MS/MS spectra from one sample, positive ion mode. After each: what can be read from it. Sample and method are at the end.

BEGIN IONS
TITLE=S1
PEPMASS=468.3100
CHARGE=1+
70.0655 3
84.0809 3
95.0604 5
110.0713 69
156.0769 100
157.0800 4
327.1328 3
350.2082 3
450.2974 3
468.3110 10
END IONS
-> Small ions: 156.0769 C6H10N3O2+, 110.0713 C5H8N3+, 95.0604 C5H7N2+. No formula scored well. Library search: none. RT 3.3 min.

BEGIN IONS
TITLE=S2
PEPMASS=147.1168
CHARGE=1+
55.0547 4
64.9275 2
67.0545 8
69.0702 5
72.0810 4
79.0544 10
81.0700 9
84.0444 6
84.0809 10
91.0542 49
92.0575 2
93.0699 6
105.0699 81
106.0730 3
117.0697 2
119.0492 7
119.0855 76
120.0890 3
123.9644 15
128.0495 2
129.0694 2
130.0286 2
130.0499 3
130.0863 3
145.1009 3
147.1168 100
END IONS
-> Losses from the precursor: C2H4 to 119.0855, C3H6 to 105.0699, C4H8 to 91.0542, C5H8 to 79.0544. Small ions: 119.0855 C9H11+, 105.0699 C8H9+, 93.0699 C7H9+, 91.0542 C7H7+, 81.0700 C6H9+, 79.0544 C6H7+, 69.0702 C5H9+, 67.0545 C5H7+. No formula scored well. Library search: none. RT 3.4 min.

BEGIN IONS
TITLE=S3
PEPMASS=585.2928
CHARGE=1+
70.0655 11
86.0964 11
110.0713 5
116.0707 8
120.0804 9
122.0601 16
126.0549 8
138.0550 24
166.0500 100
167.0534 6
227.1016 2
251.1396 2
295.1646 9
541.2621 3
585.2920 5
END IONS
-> Small ions: 138.0550 C7H8NO2+, 126.0549 C6H8NO2+, 122.0601 C7H8NO+, 120.0804 C8H10N+, 116.0707 C5H10NO2+, 86.0964 C5H12N+, 70.0655 C4H8N+. No formula scored well. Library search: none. RT 3.3 min.

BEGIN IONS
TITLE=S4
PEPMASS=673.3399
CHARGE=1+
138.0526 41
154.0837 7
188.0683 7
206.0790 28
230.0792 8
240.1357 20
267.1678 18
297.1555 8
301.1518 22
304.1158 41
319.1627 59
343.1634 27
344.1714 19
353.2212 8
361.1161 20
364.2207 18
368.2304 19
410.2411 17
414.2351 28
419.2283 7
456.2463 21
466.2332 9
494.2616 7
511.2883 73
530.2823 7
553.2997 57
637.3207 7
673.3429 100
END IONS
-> C32H50N4NaO10+; most likely C32H50N4O10 as [M+Na]+. No structure assigned. Likely class: Carboxylic acids and derivatives. RT 3.4 min.
Annotated peaks: 673.3429 C32H50N4NaO10+ (precursor) | 530.2823 C26H41N3NaO7+ | 511.2883 C26H40N4NaO5+ | 494.2616 C26H37N3NaO5+ | 456.2463 C23H35N3NaO5+ | 414.2351 C21H33N3NaO4+ | 410.2411 C22H33N3NaO3+ | 368.2304 C20H31N3NaO2+ | 364.2207 C17H31N3NaO4+ | 344.1714 C16H26NO7+ | 343.1634 C17H24N2NaO4+ | 319.1627 C15H24N2NaO4+ | 304.1158 C14H19NNaO5+ | 267.1678 C12H24N2NaO3+ | 240.1357 C14H19NNaO+ | 230.0792 C11H13NNaO3+ | 206.0790 C9H13NNaO3+ | 188.0683 C9H11NNaO2+ | 154.0837 C6H13NNaO2+ | 138.0526 C5H9NNaO2+
Candidates for C32H50N4O10 [M+Na]+, with the chance of each: CC(C)CC(NC(=O)C(Cc1ccccc1)NCC(=O)C(O)C(O)C(O)CO)C(=O)NC(CC(C)C)C(=O)N1CCCC1C(=O)O (in silico), p=0.06 | CCC(C)C(NC(=O)C(Cc1ccccc1)NCC(=O)C(O)C(O)C(O)CO)C(=O)NC(CC(C)C)C(=O)N1CCCC1C(=O)O (in silico), p=0.03 | CCC(C)C(NC(=O)C(CC(C)C)NC(=O)C(Cc1ccccc1)NCC(=O)C(O)C(O)C(O)CO)C(=O)N1CCCC1C(=O)O (in silico), p=0.03 | none of these, p=0.88

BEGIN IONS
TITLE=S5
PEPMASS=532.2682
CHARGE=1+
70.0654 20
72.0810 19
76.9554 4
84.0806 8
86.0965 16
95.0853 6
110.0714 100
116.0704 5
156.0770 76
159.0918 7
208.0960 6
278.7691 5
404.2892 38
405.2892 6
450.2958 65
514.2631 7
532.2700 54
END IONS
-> Small ions: 159.0918 C10H11N2+, 116.0704 C5H10NO2+, 110.0714 C5H8N3+, 95.0853 C7H11+, 86.0965 C5H12N+, 84.0806 C5H10N+, 72.0810 C4H10N+, 70.0654 C4H8N+. Ranked ion formulas (unconfirmed): C24H42N3O8S+ (86% of fragment height). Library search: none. RT 3.4 min.

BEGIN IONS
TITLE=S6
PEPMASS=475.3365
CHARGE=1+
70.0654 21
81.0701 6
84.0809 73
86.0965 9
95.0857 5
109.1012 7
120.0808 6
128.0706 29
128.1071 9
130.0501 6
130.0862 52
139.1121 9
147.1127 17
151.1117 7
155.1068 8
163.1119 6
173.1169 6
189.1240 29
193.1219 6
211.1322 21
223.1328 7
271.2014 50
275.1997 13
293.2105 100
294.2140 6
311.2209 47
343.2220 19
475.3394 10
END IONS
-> Best ion formula, uncertain: C24H47N2O7+. RT 3.4 min.
Annotated peaks: 475.3394 C24H47N2O7+ (precursor) | 343.2220 C17H31N2O5+ | 311.2209 C18H31O4+ | 271.2014 C14H27N2O3+ | 223.1328 C13H19O3+ | 211.1322 C12H19O3+ | 193.1219 C12H17O2+ | 189.1240 C8H17N2O3+ | 173.1169 C9H17O3+ | 163.1119 C11H15O+ | 155.1068 C9H15O2+ | 151.1117 C10H15O+ | 147.1127 C6H15N2O2+ | 139.1121 C9H15O+ | 130.0862 C6H12NO2+ | 130.0501 C5H8NO3+ | 128.1071 C7H14NO+ | 128.0706 C6H10NO2+ | 120.0808 C8H10N+ | 109.1012 C8H13+ | 95.0857 C7H11+ | 86.0965 C5H12N+ | 84.0809 C5H10N+ | 81.0701 C6H9+ | 70.0654 C4H8N+

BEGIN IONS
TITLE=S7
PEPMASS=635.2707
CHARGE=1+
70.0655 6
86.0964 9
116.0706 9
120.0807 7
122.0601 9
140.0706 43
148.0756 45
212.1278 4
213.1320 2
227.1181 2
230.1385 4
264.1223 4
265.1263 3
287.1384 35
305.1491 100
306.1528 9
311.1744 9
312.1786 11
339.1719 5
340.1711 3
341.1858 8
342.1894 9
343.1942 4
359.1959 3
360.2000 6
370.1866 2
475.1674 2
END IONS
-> Small ions: 140.0706 C7H10NO2+, 122.0601 C7H8NO+, 120.0807 C8H10N+, 116.0706 C5H10NO2+, 86.0964 C5H12N+, 70.0655 C4H8N+. No formula scored well. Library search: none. RT 3.4 min.

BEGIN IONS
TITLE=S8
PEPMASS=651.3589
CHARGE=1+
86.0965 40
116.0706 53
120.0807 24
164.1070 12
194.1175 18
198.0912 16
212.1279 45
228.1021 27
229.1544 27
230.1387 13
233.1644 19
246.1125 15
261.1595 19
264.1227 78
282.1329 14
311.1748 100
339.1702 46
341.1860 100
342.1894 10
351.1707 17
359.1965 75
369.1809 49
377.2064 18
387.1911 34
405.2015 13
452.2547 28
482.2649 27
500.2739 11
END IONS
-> Best ion formula, uncertain: C32H51N4O10+. RT 3.4 min.
Annotated peaks: 500.2739 C27H38N3O6+ | 482.2649 C29H38O6+• | 452.2547 C28H36O5+• | 405.2015 C21H29N2O6+ | 387.1911 C21H27N2O5+ | 377.2064 C20H29N2O5+ | 369.1809 C21H25N2O4+ | 359.1965 C20H27N2O4+ | 351.1707 C21H23N2O3+ | 341.1860 C20H25N2O3+ | 339.1702 C20H23N2O3+ | 311.1748 C19H23N2O2+ | 282.1329 C14H20NO5+ | 264.1227 C14H18NO4+ | 261.1595 C15H21N2O2+ | 246.1125 C14H16NO3+ | 233.1644 C14H21N2O+ | 230.1387 C11H20NO4+ | 229.1544 C11H21N2O3+ | 228.1021 C14H14NO2+ | 212.1279 C11H18NO3+ | 198.0912 C13H12NO+ | 194.1175 C11H16NO2+ | 164.1070 C10H14NO+ | 120.0807 C8H10N+ | 116.0706 C5H10NO2+ | 86.0965 C5H12N+

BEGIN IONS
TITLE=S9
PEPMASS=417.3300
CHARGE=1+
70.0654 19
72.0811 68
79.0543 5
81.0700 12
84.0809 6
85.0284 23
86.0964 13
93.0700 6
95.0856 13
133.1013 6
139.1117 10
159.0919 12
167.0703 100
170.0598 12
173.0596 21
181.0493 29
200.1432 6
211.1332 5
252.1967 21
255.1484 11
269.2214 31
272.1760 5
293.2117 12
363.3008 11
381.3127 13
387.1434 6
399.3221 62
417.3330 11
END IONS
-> Ranked ion formulas (unconfirmed): C22H45N2O5+ (88% of fragment height). Top candidate: [M+H]+ of C22H44N2O5. If C22H45N2O5+: peaks explained: 399.3221 C22H43N2O4+, 381.3127 C22H41N2O3+, 363.3008 C22H39N2O2+, 269.2214 C15H29N2O2+, 211.1332 C12H19O3+, 200.1432 C14H18N+, 181.0493 C9H9O4+, 173.0596 C11H9O2+, 167.0703 C9H11O3+, 159.0919 C10H11N2+, 139.1117 C9H15O+, 133.1013 C10H13+, 95.0856 C7H11+, 93.0700 C7H9+, 86.0964 C5H12N+, 85.0284 C4H5O2+, 84.0809 C5H10N+, 81.0700 C6H9+, 79.0543 C6H7+, 72.0811 C4H10N+, 70.0654 C4H8N+. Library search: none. RT 3.4 min.

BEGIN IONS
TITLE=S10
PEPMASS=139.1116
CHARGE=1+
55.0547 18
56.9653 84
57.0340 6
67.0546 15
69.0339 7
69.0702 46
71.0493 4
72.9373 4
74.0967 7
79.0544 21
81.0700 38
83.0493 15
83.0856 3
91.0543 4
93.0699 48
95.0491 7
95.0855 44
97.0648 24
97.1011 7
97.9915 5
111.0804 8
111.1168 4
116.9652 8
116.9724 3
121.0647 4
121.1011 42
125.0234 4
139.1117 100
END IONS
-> Composition C9H15O+; not identified further. RT 3.3 min.
Annotated peaks: 139.1117 C9H15O+ (precursor) | 121.1011 C9H13+ (loss of H2O) | 111.1168 C8H15+ (loss of CO) | 111.0804 C7H11O+ (loss of C2H4) | 97.1011 C7H13+ (loss of C2H2O) | 97.0648 C6H9O+ (loss of C3H6) | 95.0855 C7H11+ (loss of C2H4O) | 95.0491 C6H7O+ (loss of C3H8) | 93.0699 C7H9+ (loss of C2H6O) | 91.0543 C7H7+ (loss of C2H8O) | 83.0856 C6H11+ (loss of C3H4O) | 83.0493 C5H7O+ (loss of C4H8) | 81.0700 C6H9+ (loss of C3H6O) | 79.0544 C6H7+ (loss of C3H8O) | 71.0493 C4H7O+ (loss of C5H8) | 69.0702 C5H9+ (loss of C4H6O) | 69.0339 C4H5O+ (loss of C5H10) | 67.0546 C5H7+ (loss of C4H8O) | 57.0340 C3H5O+ (loss of C6H10) | 55.0547 C4H7+ (loss of C5H8O)
Candidates, with the chance of each: Trans,cis-2,6-Nonadienal, CCC=CCCC=CC=O as [M+H]+, p=0.10 | 4-Hydroxynonenal, CCCCCC(O)C=CC=O as [M+H-H2O]+, p=0.05 | 2-prop-2-enylcyclohexan-1-one, C=CCC1CCCCC1=O as [M+H]+, p=0.03 | none of these, p=0.82

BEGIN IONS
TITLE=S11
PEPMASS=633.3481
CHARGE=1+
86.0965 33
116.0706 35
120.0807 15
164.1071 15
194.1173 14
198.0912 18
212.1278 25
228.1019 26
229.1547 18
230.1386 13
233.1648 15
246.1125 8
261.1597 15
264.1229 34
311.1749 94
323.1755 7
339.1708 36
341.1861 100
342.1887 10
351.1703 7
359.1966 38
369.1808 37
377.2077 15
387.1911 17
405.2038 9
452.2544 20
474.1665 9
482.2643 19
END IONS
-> Small ions: 164.1071 C10H14NO+, 120.0807 C8H10N+, 116.0706 C5H10NO2+, 86.0965 C5H12N+. Ranked ion formulas (unconfirmed): C32H49N4O9+ (100% of fragment height). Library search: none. RT 3.4 min.

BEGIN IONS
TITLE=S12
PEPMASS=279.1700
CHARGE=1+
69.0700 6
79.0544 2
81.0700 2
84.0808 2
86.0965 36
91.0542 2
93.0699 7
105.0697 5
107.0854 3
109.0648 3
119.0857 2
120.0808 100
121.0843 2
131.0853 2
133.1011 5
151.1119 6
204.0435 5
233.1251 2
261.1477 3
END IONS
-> [M+H]+ of C15H22N2O3; a weak lead is H-Leu-Phe-OH, CC(C)CC(N)C(=O)NC(Cc1ccccc1)C(=O)O or something close to it. Likely class: Carboxylic acids and derivatives. RT 3.3 min.
Annotated peaks: 151.1119 C10H15O+ | 133.1011 C10H13+ | 120.0808 C8H10N+ | 105.0697 C8H9+ | 93.0699 C7H9+ | 86.0965 C5H12N+ | 69.0700 C5H9+
Candidates for C15H22N2O3 [M+H]+, with the chance of each: H-Leu-Phe-OH, CC(C)CC(N)C(=O)NC(Cc1ccccc1)C(=O)O, p=0.30 | Phenylalanylisoleucine, CCC(C)C(NC(=O)C(N)Cc1ccccc1)C(=O)O, p=0.11 | H-Ile-Phe, CCC(C)C(N)C(=O)NC(Cc1ccccc1)C(=O)O, p=0.08 | H-Phe-Leu-OH, CC(C)CC(NC(=O)C(N)Cc1ccccc1)C(=O)O, p=0.03 | none of these, p=0.48

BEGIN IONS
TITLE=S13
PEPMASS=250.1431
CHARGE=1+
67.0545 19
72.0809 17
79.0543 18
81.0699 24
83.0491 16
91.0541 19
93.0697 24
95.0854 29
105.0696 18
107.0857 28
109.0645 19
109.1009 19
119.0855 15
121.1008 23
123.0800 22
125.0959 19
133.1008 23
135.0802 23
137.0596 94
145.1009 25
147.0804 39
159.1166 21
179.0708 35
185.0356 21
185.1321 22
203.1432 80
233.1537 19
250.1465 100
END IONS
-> Best ion formula, uncertain: C14H20NO3+. Another ion of the same compound would help confirm this. RT 3.4 min.
Annotated peaks: 250.1465 C14H20NO3+ (precursor) | 179.0708 C10H11O3+ (loss of C4H9N) | 159.1166 C12H15+ (loss of C2H5NO3) | 147.0804 C10H11O+ | 145.1009 C11H13+ | 137.0596 C8H9O2+ | 135.0802 C9H11O+ | 133.1008 C10H13+ | 125.0959 C8H13O+ | 123.0800 C8H11O+ | 121.1008 C9H13+ | 119.0855 C9H11+ | 109.1009 C8H13+ | 109.0645 C7H9O+ | 107.0857 C8H11+ | 105.0696 C8H9+ | 95.0854 C7H11+ | 93.0697 C7H9+ | 91.0541 C7H7+ | 83.0491 C5H7O+ | 81.0699 C6H9+ | 79.0543 C6H7+ | 72.0809 C4H10N+ | 67.0545 C5H7+

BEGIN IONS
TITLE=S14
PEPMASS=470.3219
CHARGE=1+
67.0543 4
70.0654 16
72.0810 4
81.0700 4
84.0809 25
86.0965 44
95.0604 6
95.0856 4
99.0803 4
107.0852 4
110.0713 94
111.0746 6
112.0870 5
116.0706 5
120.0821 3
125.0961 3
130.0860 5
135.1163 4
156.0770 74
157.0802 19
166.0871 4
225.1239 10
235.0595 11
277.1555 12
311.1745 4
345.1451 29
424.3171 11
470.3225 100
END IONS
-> Losses from the precursor: CH2O2 to 424.3171. Ranked ion formulas (unconfirmed): C24H44N3O6+ (80% of fragment height). Top candidate: [M+H]+ of C24H43N3O6. If C24H44N3O6+: fragment formulas: 424.3171 C23H42N3O4+, 235.0595 C12H11O5+, 225.1239 C11H17N2O3+, 156.0770 C6H10N3O2+, 130.0860 C6H12NO2+, 116.0706 C5H10NO2+, 112.0870 C5H10N3+, 110.0713 C5H8N3+, 99.0803 C6H11O+, 95.0856 C7H11+, 95.0604 C5H7N2+, 86.0965 C5H12N+, 84.0809 C5H10N+, 72.0810 C4H10N+, 70.0654 C4H8N+. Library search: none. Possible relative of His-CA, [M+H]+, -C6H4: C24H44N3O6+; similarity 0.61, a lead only. RT 3.4 min.

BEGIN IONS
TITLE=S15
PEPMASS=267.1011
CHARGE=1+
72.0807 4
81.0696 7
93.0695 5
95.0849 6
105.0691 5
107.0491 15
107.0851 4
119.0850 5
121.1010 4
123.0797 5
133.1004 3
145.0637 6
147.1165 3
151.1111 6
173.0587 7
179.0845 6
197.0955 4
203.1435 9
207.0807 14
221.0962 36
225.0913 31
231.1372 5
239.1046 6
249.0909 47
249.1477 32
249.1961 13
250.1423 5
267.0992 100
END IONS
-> Losses from the precursor: H2O to 249.0909, C2H2O to 225.0913, CH2O2 to 221.0962, C2H4O2 to 207.0807. Small ions: 119.0850 C9H11+, 107.0491 C7H7O+, 105.0691 C8H9+, 95.0849 C7H11+, 93.0695 C7H9+, 81.0696 C6H9+, 72.0807 C4H10N+. No formula scored well. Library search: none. RT 3.4 min.

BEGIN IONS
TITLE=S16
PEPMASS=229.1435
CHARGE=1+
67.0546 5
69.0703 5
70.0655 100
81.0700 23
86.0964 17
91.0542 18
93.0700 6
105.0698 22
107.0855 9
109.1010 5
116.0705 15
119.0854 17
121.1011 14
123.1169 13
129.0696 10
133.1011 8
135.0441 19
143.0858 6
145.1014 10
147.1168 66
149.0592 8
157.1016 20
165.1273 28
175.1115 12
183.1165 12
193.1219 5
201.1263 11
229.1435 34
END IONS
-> Losses from the precursor: 3 H2O to 175.1115, CH2O2 + H2O to 165.1273. Small ions: 165.1273 C11H17O+, 123.1169 C9H15+, 121.1011 C9H13+, 107.0855 C8H11+, 93.0700 C7H9+, 86.0964 C5H12N+, 81.0700 C6H9+, 70.0655 C4H8N+, 69.0703 C5H9+. No formula scored well. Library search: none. RT 3.4 min.

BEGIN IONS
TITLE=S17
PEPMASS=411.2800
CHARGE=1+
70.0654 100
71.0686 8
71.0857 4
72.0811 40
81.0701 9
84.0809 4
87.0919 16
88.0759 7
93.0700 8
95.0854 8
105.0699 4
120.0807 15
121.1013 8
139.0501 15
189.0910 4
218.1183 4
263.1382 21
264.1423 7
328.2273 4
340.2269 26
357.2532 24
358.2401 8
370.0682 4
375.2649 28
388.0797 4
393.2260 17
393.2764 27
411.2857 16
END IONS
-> Small ions: 139.0501 C6H7N2O2+, 121.1013 C9H13+, 120.0807 C8H10N+, 95.0854 C7H11+, 93.0700 C7H9+, 88.0759 C4H10NO+, 87.0919 C4H11N2+, 81.0701 C6H9+, 72.0811 C4H10N+, 70.0654 C4H8N+. No formula scored well. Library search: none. RT 3.4 min.

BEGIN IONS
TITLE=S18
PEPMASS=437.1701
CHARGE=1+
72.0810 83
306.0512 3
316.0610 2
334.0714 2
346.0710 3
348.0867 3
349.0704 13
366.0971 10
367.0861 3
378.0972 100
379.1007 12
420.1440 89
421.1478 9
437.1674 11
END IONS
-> C24H25N2O6+; most likely C24H24N2O6 as [M+H]+. No structure assigned. RT 3.4 min.
Annotated peaks: 437.1674 C24H25N2O6+ (precursor) | 420.1440 C24H22NO6+ (loss of NH3) | 378.0972 C21H16NO6+ (loss of C3H9N) | 366.0971 C20H16NO6+ (loss of C4H9N) | 349.0704 C20H13O6+ (loss of C4H12N2) | 72.0810 C4H10N+

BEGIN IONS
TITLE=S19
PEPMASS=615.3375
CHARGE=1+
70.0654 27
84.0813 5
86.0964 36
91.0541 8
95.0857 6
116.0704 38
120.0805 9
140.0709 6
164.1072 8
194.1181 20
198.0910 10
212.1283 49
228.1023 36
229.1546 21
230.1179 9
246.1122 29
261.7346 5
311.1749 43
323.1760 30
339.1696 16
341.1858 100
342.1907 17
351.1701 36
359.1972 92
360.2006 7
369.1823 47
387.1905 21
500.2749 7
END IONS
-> Small ions: 164.1072 C10H14NO+, 140.0709 C7H10NO2+, 120.0805 C8H10N+, 116.0704 C5H10NO2+, 95.0857 C7H11+, 91.0541 C7H7+, 86.0964 C5H12N+, 70.0654 C4H8N+. Ranked ion formulas (unconfirmed): C32H47N4O8+ (100% of fragment height). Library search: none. RT 3.4 min.

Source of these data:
Organism or sample type: Homo sapiens
Instrument: Q Exactive
Preparation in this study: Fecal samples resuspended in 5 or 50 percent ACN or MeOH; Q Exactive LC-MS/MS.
Sample: material: feces; extract: 5% acetonitrile
Project: Fecal characterization test dataset
